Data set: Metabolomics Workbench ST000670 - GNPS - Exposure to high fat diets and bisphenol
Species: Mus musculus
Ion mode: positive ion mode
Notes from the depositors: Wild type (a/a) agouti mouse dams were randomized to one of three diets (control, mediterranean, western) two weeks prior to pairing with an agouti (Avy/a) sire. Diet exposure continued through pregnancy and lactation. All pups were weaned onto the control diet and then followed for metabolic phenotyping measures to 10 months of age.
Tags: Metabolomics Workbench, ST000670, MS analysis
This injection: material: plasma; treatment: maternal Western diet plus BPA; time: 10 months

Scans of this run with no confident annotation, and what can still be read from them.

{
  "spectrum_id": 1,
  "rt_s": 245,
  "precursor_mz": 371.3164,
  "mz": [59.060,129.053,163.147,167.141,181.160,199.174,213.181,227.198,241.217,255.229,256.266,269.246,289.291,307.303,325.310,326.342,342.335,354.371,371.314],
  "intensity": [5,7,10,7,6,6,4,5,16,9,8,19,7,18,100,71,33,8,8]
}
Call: Best ion formula, uncertain: C22H43O4+. A better scan would help confirm this.

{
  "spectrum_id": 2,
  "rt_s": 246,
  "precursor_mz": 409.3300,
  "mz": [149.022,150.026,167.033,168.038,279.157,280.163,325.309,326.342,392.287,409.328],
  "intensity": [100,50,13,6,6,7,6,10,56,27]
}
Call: Best ion formula, uncertain: C23H46NaO4+. Another ion of the same compound would help confirm this.

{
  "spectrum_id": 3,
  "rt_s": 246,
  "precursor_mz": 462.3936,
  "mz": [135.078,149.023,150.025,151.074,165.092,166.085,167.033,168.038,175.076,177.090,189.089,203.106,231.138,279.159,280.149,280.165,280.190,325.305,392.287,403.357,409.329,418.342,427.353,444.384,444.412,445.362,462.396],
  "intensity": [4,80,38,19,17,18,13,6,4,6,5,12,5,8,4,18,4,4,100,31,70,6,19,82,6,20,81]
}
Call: Best ion formula, uncertain: C29H52NO3+. A better scan would help confirm this.

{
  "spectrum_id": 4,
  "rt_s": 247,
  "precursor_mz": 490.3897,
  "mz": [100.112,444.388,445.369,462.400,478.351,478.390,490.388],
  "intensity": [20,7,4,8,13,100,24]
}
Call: Formula candidates: C30H52NO4+ (51% of fragment height). Top candidate: [M+H]+ of C30H51NO4. Under C30H52NO4+: peaks explained: 445.369 C29H49O3+, 100.112 C6H14N+. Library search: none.

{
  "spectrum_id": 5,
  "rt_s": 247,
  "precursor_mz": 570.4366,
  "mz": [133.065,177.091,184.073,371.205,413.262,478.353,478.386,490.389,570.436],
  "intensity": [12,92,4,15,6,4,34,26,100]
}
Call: Formula candidates: C32H60NO7+ (69% of fragment height). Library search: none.

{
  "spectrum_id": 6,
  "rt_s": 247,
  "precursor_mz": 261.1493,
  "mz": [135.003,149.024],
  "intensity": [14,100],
  "annotation": ["","C8H5O3+"]
}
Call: Best ion formula, uncertain: C16H21O3+. Class: Benzene and substituted derivatives. Confidence 0.73.
Candidates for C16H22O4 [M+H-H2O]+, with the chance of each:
  Dibutyl phthalate, CCCCOC(=O)c1ccccc1C(=O)OCCCC, p=0.10
  something else, p=0.90

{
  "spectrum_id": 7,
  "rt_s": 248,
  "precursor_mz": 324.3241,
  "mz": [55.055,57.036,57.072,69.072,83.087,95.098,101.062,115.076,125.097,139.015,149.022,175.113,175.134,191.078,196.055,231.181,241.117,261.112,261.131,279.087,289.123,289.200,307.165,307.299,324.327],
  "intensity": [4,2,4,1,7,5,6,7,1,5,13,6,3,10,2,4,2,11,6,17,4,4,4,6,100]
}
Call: Fragments with one fitting formula: 115.076 C6H11O2+, 55.055 C4H7+. Formula: undetermined. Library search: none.

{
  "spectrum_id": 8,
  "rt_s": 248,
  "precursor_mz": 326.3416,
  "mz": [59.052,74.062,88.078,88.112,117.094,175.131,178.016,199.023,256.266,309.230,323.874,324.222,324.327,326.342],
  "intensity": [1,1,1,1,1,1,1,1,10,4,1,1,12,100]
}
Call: Best ion formula, uncertain: C21H44NO+. May be an in-source fragment.

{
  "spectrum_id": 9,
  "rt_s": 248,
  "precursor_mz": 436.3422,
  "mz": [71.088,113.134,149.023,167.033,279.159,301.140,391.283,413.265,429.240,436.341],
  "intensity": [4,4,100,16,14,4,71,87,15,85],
  "annotation": ["","","C8H5O3+","C8H7O4+","C16H23O4+","","C24H39O4+ (C2H7N lost)","","","precursor"]
}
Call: C26H46NO4+; most likely C26H42O4 as [M+NH4]+. No structure assigned. A better scan would help confirm this. Confidence 0.88.

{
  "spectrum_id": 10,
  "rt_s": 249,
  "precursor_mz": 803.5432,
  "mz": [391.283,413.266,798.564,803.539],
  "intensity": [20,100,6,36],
  "annotation": ["","C24H38NaO4+","","precursor"]
}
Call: Best ion formula, uncertain: C48H76NaO8+. Confidence 0.87.

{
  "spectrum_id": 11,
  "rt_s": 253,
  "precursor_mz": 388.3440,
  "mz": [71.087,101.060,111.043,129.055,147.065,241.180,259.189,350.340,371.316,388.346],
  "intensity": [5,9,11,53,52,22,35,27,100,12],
  "annotation": ["","C5H9O2+","C6H7O2+","C6H9O3+","C6H11O4+","","C14H27O4+ (piece *OC(=O)CCCCC(=O)OCC(CC)CCCC)","","C22H43O4+ (NH3 lost)","precursor"]
}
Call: [M+NH4]+ of C22H42O4, probably Di(2-ethylhexyl) adipate, CCCCC(CC)COC(=O)CCCCC(=O)OCC(CC)CCCC. Class: Fatty Acyls. Confidence 0.84.
Candidates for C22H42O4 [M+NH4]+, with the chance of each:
  Di(2-ethylhexyl) adipate, CCCCC(CC)COC(=O)CCCCC(=O)OCC(CC)CCCC, p=0.84
  Dioctyl adipate, CCCCCCCCOC(=O)CCCCC(=O)OCCCCCCCC, p=0.07
  something else, p=0.09

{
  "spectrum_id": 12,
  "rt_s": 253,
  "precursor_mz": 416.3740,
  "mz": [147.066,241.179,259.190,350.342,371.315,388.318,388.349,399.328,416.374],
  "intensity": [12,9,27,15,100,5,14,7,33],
  "annotation": ["C6H11O4+","","C14H27O4+","C23H44NO+ (CH6O3 lost)","C22H43O4+ (C2H7N lost)","","","","precursor"]
}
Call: Best ion formula, uncertain: C24H50NO4+. Class: Fatty Acyls. Confidence 0.52.

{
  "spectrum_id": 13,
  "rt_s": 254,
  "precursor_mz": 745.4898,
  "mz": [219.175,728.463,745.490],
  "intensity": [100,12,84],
  "annotation": ["C15H23O+","C44H62N3O6+ (NH3 lost)","precursor"]
}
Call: Tentatively CC(C)(C)c1cc(Cn2c(=O)n(Cc3cc(C(C)(C)C)c(O)c(C(C)(C)C)c3)c(=O)n(Cc3cc(C(C)(C)C)c(O)c(C(C)(C)C)c3)c2=O)ccc1O (C44H61N3O6, [M+NH4]+). Confidence 0.67.
Candidates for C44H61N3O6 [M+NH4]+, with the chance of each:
  CC(C)(C)c1cc(Cn2c(=O)n(Cc3cc(C(C)(C)C)c(O)c(C(C)(C)C)c3)c(=O)n(Cc3cc(C(C)(C)C)c(O)c(C(C)(C)C)c3)c2=O)ccc1O, p=0.67
  something else, p=0.33

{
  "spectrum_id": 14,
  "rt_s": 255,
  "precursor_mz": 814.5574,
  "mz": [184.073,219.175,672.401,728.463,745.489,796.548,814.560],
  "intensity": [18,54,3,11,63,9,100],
  "annotation": ["C5H15NO4P+","C15H23O+","","C39H69O10P+•","C39H72NO10P+•","C44H79NO9P+ (H2O lost)","precursor"]
}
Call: C44H81NO10P+; most likely C44H80NO10P as [M+H]+. No structure assigned. A better scan would help confirm this. Confidence 0.76.

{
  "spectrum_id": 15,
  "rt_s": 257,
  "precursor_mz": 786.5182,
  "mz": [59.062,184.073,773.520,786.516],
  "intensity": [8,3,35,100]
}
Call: Best ion formula, uncertain: C46H68N5O6+. Another ion of the same compound would help confirm this.
